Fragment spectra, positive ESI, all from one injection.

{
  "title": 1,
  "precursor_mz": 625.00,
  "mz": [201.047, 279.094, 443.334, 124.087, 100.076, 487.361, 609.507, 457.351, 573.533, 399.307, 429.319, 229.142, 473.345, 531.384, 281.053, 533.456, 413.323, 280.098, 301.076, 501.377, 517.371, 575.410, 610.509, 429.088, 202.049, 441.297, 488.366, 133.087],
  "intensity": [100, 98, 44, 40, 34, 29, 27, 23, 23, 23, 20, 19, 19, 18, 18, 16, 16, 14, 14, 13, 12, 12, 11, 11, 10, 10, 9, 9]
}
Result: Likely siloxane background ion. This scan alone may not settle the call. Observed at 914 s.

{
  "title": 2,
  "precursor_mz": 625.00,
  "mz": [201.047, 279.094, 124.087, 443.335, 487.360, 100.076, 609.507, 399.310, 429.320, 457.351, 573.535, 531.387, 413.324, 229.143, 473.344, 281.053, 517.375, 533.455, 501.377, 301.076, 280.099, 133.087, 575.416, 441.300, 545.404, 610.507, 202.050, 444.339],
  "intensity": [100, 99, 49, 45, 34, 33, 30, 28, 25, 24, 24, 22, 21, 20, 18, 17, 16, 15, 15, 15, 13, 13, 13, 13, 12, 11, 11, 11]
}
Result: Likely siloxane background ion. This scan alone may not settle the call. Observed at 914 s.

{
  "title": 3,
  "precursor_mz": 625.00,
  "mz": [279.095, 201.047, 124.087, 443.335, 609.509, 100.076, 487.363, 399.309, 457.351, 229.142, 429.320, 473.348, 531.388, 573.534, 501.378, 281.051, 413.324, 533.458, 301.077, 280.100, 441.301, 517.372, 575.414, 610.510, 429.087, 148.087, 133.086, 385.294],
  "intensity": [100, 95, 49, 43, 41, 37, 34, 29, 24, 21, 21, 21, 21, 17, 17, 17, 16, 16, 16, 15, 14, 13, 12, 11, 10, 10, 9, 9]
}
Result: Likely siloxane background ion. This scan alone may not settle the call. Observed at 914 s.

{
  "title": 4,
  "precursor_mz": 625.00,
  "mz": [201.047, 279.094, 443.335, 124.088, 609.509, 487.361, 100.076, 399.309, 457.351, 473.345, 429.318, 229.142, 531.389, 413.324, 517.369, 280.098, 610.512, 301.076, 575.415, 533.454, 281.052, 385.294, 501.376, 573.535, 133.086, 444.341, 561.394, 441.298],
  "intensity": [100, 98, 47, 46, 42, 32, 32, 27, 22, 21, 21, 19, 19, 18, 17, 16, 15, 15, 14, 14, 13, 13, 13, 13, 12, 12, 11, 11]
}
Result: Likely siloxane background ion. This scan alone may not settle the call. Observed at 915 s.

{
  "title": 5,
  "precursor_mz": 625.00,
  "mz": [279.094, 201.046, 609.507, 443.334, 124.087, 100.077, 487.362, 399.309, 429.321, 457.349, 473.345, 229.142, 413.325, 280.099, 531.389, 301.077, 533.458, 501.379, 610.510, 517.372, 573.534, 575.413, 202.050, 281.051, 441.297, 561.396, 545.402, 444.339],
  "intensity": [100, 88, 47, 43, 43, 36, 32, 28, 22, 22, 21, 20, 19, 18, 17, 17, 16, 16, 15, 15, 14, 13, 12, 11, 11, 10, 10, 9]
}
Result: Likely siloxane background ion. This scan alone may not settle the call. Observed at 915 s.

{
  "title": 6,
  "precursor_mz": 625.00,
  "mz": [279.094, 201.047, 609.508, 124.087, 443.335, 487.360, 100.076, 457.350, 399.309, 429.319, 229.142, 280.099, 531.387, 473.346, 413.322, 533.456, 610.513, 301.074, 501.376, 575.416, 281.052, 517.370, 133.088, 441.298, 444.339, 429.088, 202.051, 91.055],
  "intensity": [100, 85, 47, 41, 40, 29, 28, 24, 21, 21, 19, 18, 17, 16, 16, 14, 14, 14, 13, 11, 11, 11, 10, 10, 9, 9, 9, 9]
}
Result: Likely siloxane background ion. This scan alone may not settle the call. Observed at 915 s.

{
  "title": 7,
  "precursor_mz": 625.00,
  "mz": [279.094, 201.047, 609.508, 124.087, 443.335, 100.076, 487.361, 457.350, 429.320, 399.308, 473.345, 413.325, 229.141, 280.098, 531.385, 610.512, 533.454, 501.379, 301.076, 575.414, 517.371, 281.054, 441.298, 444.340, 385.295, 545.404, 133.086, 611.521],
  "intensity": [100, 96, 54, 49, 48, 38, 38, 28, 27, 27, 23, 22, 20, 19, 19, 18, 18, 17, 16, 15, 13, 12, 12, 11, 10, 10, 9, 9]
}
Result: Likely siloxane background ion. This scan alone may not settle the call. Observed at 915 s.

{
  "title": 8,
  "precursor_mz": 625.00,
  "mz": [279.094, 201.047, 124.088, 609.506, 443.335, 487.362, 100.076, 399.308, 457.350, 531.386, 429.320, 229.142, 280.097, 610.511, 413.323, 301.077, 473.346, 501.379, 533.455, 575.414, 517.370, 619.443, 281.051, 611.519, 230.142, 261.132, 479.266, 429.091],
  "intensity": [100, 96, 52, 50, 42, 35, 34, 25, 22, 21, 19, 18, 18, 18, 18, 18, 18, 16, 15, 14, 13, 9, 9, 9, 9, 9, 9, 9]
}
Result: Likely siloxane background ion. This scan alone may not settle the call. Observed at 916 s.

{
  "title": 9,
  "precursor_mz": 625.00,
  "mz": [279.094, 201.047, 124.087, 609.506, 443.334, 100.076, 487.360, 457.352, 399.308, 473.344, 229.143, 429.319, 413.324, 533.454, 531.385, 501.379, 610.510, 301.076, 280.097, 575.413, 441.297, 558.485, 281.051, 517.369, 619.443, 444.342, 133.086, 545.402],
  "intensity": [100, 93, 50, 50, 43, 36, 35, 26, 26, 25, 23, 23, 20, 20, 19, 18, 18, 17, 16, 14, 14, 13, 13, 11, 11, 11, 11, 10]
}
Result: Likely siloxane background ion. This scan alone may not settle the call. Observed at 916 s.

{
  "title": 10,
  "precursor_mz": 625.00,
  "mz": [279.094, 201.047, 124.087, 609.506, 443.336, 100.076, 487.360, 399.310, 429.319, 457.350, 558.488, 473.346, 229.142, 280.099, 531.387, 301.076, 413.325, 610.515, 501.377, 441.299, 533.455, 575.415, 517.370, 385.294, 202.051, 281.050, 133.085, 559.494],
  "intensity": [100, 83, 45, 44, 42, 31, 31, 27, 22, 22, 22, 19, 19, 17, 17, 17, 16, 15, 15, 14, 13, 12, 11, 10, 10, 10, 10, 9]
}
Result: Likely siloxane background ion. This scan alone may not settle the call. Observed at 916 s.

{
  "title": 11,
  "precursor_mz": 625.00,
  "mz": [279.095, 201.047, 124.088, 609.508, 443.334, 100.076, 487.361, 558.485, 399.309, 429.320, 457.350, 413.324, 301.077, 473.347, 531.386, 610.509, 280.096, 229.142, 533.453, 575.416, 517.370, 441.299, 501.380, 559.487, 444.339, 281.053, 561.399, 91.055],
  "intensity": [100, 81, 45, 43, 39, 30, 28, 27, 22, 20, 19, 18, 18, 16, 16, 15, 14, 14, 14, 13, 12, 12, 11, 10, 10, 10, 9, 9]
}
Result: Likely siloxane background ion. This scan alone may not settle the call. Observed at 917 s.

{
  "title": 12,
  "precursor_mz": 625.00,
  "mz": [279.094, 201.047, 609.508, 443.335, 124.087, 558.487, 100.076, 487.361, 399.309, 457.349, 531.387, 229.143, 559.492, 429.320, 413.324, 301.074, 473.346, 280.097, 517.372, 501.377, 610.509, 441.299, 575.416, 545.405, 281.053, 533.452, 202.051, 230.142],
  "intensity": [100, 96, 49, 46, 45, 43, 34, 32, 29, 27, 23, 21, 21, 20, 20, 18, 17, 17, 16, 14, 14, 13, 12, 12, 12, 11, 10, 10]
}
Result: Likely siloxane background ion. This scan alone may not settle the call. Observed at 917 s.

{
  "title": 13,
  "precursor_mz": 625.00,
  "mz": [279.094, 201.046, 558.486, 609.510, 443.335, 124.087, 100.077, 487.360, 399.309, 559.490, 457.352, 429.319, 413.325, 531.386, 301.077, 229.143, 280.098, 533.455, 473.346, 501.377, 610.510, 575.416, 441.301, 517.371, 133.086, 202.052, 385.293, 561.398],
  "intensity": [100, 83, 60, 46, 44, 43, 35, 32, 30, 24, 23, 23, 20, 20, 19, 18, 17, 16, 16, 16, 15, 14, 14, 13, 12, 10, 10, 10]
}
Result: Likely siloxane background ion. This scan alone may not settle the call. Observed at 917 s.

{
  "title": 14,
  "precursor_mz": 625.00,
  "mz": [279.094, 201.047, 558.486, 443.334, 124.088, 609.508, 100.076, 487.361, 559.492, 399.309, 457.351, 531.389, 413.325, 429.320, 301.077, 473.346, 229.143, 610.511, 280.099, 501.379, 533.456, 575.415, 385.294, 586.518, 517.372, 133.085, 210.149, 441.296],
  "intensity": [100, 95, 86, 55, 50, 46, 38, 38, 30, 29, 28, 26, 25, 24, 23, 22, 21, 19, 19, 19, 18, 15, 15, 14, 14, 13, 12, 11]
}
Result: Likely siloxane background ion. This scan alone may not settle the call. Observed at 917 s.

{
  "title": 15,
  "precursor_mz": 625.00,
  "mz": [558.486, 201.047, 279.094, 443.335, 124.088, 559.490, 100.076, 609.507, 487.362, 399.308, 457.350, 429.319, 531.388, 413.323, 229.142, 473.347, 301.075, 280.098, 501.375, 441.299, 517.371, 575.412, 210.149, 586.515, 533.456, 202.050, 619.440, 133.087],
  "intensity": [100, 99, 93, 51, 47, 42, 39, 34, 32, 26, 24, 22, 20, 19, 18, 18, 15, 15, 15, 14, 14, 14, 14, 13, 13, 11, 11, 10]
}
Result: Likely siloxane background ion. This scan alone may not settle the call. Observed at 918 s.

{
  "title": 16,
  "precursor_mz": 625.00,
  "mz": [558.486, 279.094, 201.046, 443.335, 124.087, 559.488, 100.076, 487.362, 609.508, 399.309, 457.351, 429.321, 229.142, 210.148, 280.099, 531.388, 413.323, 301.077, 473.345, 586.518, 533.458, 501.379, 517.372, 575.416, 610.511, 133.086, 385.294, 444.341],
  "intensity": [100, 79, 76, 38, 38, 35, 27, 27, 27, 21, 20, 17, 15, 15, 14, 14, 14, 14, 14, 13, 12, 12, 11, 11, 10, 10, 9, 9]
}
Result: Likely siloxane background ion. This scan alone may not settle the call. Observed at 918 s.

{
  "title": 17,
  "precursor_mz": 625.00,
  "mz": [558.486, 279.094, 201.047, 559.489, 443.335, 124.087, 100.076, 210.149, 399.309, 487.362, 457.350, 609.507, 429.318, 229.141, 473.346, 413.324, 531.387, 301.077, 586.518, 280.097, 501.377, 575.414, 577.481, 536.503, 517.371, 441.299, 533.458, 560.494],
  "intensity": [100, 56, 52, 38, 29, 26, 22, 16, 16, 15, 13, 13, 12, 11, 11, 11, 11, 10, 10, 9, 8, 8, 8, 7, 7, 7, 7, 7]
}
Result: Likely siloxane background ion. This scan alone may not settle the call. Observed at 918 s.

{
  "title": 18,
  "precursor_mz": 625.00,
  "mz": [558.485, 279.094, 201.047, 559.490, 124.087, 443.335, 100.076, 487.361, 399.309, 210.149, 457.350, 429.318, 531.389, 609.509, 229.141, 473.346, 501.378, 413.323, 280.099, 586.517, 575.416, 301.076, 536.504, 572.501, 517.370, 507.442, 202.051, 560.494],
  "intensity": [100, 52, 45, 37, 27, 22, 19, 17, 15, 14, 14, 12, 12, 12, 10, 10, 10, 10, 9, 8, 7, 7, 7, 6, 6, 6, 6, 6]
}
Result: Likely siloxane background ion. This scan alone may not settle the call. Observed at 919 s.

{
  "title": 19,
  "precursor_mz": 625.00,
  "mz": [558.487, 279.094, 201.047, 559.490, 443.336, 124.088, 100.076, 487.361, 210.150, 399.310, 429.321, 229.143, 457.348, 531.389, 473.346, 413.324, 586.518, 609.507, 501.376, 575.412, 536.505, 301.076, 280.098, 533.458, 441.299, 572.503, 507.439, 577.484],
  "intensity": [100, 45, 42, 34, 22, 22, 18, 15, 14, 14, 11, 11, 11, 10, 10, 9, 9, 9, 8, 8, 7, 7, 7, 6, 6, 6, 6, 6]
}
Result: Likely siloxane background ion. This scan alone may not settle the call. Observed at 919 s.

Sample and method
Source given for the study: cover crops
Preparation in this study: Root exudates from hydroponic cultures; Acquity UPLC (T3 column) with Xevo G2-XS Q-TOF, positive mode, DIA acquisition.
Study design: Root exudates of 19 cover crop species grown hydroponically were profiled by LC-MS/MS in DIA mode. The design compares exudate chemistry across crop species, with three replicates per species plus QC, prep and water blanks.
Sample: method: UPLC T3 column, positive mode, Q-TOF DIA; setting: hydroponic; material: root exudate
Title: CoverCrop RootExudates LCMS/MS DIA
